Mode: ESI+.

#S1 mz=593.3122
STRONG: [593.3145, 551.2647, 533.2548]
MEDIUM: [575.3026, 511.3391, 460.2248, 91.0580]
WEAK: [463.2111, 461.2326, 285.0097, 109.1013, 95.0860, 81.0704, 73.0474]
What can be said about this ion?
Losses from the precursor: H2O to 575.3026. By mass alone: 109.1013 C8H13+, 95.0860 C7H11+, 81.0704 C6H9+. tR 13.7 min.

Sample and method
Organism: Rivularia sp.
Instrument: Q Exactive HF
Sample metadata: material: cyanobacterial biofilm crude extract
Dataset: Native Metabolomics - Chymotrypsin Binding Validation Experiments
